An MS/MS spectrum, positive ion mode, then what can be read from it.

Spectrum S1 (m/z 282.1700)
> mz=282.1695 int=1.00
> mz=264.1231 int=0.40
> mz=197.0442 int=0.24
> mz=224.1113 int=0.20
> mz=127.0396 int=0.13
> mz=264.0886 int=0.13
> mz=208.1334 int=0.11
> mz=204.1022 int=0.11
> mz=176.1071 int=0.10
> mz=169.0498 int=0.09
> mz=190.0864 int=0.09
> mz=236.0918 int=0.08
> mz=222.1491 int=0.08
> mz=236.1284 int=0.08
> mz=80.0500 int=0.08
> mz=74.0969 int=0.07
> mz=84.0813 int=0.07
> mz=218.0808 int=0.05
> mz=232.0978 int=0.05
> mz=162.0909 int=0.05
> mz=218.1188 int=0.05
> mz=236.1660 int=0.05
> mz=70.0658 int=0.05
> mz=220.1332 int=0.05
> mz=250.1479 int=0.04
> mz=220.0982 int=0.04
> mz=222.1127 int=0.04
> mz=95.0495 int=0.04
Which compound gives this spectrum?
Best ion formula, uncertain: C15H24NO4+. tR 116 s.

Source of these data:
Source given for the study: environmental samples
MS platform: Q Exactive HF
Preparation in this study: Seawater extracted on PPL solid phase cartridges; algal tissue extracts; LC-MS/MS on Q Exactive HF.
Sample: extract: PPL solid phase extraction; water position: Mid_water; material: seawater dissolved organic matter; setting: kelp forest site 1
Title: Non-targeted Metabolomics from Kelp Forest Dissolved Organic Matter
